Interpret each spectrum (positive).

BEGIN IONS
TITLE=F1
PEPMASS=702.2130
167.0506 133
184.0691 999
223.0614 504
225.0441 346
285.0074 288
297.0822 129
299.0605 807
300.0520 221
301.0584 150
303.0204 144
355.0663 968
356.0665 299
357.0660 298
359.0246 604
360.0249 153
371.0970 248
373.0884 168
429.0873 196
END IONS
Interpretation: Reads as siloxane background ion. (p = 0.95). tR 8.5 min.

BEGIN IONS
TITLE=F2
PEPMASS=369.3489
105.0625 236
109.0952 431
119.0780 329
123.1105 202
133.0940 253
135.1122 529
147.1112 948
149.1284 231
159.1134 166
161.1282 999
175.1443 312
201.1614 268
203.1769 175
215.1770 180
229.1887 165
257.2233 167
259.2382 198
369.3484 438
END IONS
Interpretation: Ion formula probably C27H45+. Some main peaks are unassigned, so the spectrum may be mixed. tR 9.2 min.

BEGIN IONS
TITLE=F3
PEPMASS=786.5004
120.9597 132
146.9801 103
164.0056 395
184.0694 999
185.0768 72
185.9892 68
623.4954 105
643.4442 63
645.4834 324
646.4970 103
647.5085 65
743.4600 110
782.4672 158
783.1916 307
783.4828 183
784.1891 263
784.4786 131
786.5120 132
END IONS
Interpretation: Ion formula probably C43H74NNaO8P+. Likely class: Glycerophospholipids. (p = 0.76). tR 9.0 min.
Fragment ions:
  146.9801: C2H5NaO4P+
  164.0056: C2H8NNaO4P+
  185.0768: C7H14NaO4+
  185.9892: C4H6NNaO4P+
  743.4600: C41H69NaO8P+

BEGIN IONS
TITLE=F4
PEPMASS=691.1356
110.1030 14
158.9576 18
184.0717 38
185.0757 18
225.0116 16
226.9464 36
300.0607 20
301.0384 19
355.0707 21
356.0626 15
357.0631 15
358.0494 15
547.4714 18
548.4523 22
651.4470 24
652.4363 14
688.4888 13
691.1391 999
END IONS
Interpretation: Reads as inorganic or metal-containing ion. A better scan would help confirm this. (p = 0.70). tR 9.1 min.

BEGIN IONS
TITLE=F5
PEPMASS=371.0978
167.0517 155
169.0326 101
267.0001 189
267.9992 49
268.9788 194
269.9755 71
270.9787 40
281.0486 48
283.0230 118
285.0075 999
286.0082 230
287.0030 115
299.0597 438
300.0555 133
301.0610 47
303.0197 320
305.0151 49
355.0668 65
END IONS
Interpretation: Reads as siloxane background ion. (p = 0.95). tR 7.6 min.

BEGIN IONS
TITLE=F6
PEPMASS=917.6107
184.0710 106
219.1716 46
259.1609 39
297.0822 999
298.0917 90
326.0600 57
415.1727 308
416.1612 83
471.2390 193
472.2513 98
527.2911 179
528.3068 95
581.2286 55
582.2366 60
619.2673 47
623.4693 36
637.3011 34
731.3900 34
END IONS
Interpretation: Ion formula probably C56H85O10+. A better scan would help confirm this. tR 8.6 min.

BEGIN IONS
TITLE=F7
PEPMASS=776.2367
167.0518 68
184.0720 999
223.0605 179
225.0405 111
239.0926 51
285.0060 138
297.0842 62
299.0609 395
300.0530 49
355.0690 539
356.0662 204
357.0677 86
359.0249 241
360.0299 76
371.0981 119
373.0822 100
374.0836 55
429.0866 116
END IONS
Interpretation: Reads as siloxane background ion. (p = 0.95). tR 8.9 min.

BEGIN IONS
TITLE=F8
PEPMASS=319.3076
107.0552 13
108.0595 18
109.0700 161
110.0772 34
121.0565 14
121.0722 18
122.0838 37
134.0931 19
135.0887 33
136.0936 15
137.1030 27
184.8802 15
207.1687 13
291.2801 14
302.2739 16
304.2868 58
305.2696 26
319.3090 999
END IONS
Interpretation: Ion formula probably C21H39N2+. A better scan would help confirm this. tR 8.7 min.

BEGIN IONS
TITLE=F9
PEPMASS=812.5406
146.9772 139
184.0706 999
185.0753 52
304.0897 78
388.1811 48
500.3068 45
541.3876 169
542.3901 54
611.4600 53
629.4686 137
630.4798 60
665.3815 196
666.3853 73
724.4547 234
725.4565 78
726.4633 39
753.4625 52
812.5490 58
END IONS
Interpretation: Likely the lipid PS 38:4 (C44H78NO10P, [M+H]+). A better scan would help confirm this. (p = 0.77). tR 8.1 min.
Fragment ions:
  184.0706: C5H15NO4P+
  304.0897: C12H19NO6P+
  500.3068: C26H47NO6P+
  753.4625: C41H70O10P+

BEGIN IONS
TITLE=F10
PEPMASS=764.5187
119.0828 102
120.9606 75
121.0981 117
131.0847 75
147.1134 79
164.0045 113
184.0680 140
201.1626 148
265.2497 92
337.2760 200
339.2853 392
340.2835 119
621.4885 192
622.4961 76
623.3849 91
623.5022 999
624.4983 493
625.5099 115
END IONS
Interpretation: The ion is C43H75NO8P+. Likely class: Glycerophospholipids. A better scan would help confirm this. (p = 0.97). tR 9.2 min.
Fragment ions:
  119.0828: C9H11+
  131.0847: C10H11+
  201.1626: C15H21+
  265.2497: C18H33O+
  339.2853: C21H39O3+
  340.2835: C20H38NO3+
  623.5022: C41H67O4+

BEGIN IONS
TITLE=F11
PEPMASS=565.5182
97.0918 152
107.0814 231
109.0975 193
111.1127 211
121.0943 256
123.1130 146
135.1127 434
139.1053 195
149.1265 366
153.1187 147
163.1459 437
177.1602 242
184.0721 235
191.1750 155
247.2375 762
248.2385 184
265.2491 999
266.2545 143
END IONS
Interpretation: The ion is C36H69O4+. A better scan would help confirm this. tR 7.6 min.

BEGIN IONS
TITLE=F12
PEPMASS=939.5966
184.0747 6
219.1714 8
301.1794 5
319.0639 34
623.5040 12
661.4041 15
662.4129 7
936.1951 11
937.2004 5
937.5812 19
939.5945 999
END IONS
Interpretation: Ion formula probably C49H89NaO13P+. A better scan would help confirm this. tR 8.6 min.

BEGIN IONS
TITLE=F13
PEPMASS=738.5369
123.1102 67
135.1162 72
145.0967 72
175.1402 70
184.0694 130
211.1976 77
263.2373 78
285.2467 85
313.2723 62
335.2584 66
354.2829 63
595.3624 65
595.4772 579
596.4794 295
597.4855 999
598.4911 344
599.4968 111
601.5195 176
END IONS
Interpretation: Likely formula C42H76NO7P ([M+H]+, ion C42H77NO7P+). Likely class: Glycerophospholipids. A better scan would help confirm this. (p = 0.81). tR 8.5 min.
Fragment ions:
  135.1162: C10H15+
  313.2723: C19H37O3+
  595.4772: C36H68O4P+

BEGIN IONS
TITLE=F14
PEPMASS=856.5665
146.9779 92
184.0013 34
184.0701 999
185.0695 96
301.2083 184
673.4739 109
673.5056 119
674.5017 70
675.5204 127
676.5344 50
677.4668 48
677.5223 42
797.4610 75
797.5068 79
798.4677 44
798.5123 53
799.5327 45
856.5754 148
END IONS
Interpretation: [M+H]+ of C46H82NO11P; a weak lead is CCCCCC=CCC=CCCCCCCCC(=O)OC(COC(=O)CCCC=CCC1C(O)CC(O)C1C=CC(O)CCCCC)COP(=O)([O-])OCC[N+](C)(C)C or something close to it. (p = 0.50). tR 7.5 min.
Fragment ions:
  184.0701: C5H15NO4P+
  798.5123: C43H77NO10P+
  799.5327: C44H80O10P+

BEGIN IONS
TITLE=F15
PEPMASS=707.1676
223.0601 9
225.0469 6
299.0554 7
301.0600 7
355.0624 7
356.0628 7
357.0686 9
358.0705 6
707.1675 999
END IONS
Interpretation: Reads as siloxane background ion. A better scan would help confirm this. (p = 0.93). tR 8.5 min.

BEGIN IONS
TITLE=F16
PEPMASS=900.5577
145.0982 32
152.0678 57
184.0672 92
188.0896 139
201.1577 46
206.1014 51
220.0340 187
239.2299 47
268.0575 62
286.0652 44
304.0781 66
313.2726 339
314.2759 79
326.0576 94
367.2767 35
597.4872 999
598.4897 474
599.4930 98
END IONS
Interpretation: Likely formula C47H82NO13P ([M+H]+, ion C47H83NO13P+). Likely class: Glycerophospholipids. (p = 0.74). tR 8.4 min.
Structure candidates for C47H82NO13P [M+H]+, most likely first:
  CCC=CCC=CCC=CCC=CCC=CCCCC(=O)OC(COC(=O)CCCCCCCCCCCCCCC)COP(=O)(O)OCCNCC1(O)OCC(O)C(O)C1O: 30%
  other: 70%
Fragment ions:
  152.0678: C8H10NO2+
  188.0896: C8H14NO4+
  206.1014: C8H16NO5+
  220.0340: C7H11NO5P+
  313.2726: C19H37O3+
  597.4872: C39H65O4+

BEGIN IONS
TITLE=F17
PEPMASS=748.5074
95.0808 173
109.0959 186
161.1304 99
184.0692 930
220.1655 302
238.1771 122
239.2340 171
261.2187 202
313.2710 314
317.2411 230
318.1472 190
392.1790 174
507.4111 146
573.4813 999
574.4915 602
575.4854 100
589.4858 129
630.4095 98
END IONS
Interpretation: Likely formula C39H74NO10P ([M+H]+, ion C39H75NO10P+). (p = 0.73). tR 7.9 min.
Fragment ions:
  161.1304: C12H17+
  220.1655: C14H22NO+
  238.1771: C14H24NO2+
  239.2340: C16H31O+
  261.2187: C18H29O+
  313.2710: C19H37O3+
  317.2411: C21H33O2+
  318.1472: C21H20NO2+
  507.4111: C28H60O5P+
  573.4813: C37H65O4+
  574.4915: C33H69NO4P+
  589.4858: C34H70O5P+

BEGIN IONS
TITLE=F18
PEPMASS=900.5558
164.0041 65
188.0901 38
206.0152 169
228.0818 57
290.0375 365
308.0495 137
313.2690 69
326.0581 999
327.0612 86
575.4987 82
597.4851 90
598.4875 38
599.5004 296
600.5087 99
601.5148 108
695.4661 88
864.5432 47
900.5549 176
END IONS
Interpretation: [M+Na]+ of C45H84NO13P; a weak lead is CCCCCC=CCC=CCCCCCCCC(=O)OC(COC(=O)CCCCCCCCCCCCCCC)COP(=O)(O)OCCNCC1(O)OCC(O)C(O)C1O or something close to it. Likely class: Glycerophospholipids. (p = 0.66). tR 8.8 min.
Structure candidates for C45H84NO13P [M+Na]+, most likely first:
  CCCCCC=CCC=CCCCCCCCC(=O)OC(COC(=O)CCCCCCCCCCCCCCC)COP(=O)(O)OCCNCC1(O)OCC(O)C(O)C1O: 66%
  CCCCCC=CCC=CCCCCCCCC(=O)OC(COC(=O)CCCCCCCCCCCCCCC)COP(=O)(O)OCCNC1OC(CO)C(O)C(O)C1O: 5%
  other: 29%
Fragment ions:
  313.2690: C19H37O3+
  900.5549: precursor

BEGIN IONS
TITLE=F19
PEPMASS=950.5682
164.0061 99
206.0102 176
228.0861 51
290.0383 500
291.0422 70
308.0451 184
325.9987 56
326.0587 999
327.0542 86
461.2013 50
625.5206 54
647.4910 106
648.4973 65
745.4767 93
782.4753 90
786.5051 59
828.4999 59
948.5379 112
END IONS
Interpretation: Ion formula probably C49H86NNaO13P+. Another ion of the same compound would help confirm this. (p = 0.55). tR 9.0 min.
Fragment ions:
  164.0061: C2H8NNaO4P+

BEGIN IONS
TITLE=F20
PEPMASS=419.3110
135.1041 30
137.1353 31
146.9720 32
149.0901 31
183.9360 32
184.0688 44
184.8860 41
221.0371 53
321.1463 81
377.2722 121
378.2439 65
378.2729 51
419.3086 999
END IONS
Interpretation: Ion formula probably C26H43O4+. A better scan would help confirm this. tR 8.3 min.

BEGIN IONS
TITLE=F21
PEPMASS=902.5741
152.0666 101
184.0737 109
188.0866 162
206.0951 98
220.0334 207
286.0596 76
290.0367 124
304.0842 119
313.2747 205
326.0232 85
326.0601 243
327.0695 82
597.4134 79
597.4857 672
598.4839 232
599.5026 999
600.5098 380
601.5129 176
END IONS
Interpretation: Likely formula C47H84NO13P ([M+H]+, ion C47H85NO13P+). Likely class: Glycerophospholipids. A better scan would help confirm this. (p = 0.88). tR 8.5 min.
Structure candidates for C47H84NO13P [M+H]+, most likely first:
  CCCCCC=CCC=CCCCCCCCC(=O)OCC(COP(=O)(O)OCCNCC1(O)OCC(O)C(O)C1O)OC(=O)CCCCCCCC=CCC=CCCCCC (in silico): 18%
  other: 82%
Fragment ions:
  184.0737: C12H10NO+
  206.0951: C15H12N+
  220.0334: C7H11NO5P+
  327.0695: C14H15O9+
  598.4839: C35H69NO4P+
  599.5026: C39H67O4+

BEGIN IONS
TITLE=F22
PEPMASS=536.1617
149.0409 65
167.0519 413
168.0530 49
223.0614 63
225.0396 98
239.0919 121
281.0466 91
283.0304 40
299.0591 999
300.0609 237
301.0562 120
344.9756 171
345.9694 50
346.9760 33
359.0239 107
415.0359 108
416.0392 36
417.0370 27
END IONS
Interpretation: Reads as siloxane background ion. (p = 0.95). tR 9.3 min.

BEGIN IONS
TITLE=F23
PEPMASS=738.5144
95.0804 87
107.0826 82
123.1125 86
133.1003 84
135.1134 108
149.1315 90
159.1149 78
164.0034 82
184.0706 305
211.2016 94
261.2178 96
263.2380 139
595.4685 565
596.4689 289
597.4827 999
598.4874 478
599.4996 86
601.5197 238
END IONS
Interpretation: Small ions: 149.1315 C11H17+, 133.1003 C10H13+. tR 8.5 min.

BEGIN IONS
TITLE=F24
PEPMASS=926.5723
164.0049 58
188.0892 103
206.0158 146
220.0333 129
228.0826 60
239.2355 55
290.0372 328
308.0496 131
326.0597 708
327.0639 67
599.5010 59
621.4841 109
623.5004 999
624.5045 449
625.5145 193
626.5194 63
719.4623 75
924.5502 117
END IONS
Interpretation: Ion formula probably C49H85NO13P+. A better scan would help confirm this. (p = 0.73). tR 8.7 min.
Fragment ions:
  188.0892: C8H14NO4+
  220.0333: C7H11NO5P+
  228.0826: C10H14NO5+
  239.2355: C16H31O+
  599.5010: C39H67O4+

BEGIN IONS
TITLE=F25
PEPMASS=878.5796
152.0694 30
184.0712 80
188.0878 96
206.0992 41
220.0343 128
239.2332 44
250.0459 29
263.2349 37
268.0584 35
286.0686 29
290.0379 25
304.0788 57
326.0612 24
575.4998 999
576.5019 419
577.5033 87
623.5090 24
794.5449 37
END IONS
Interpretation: [M+H]+ of C45H84NO13P; a weak lead is CCCCCC=CCC=CCCCCCCCC(=O)OC(COC(=O)CCCCCCCCCCCCCCC)COP(=O)(O)OCCNCC1(O)OCC(O)C(O)C1O or something close to it. Likely class: Glycerophospholipids. (p = 0.59). tR 8.7 min.
Structure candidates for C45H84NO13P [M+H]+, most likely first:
  CCCCCC=CCC=CCCCCCCCC(=O)OC(COC(=O)CCCCCCCCCCCCCCC)COP(=O)(O)OCCNCC1(O)OCC(O)C(O)C1O: 59%
  other: 41%
Fragment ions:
  184.0712: C5H15NO4P+
  188.0878: C8H14NO4+
  206.0992: C8H16NO5+
  220.0343: C7H11NO5P+
  239.2332: C16H31O+
  575.4998: C37H67O4+

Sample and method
Source given for the study: animalia
Instrument: maXis
Preparation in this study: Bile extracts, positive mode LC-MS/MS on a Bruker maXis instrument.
Material: bile
Method: positive mode LC-MS/MS, maXis
Study: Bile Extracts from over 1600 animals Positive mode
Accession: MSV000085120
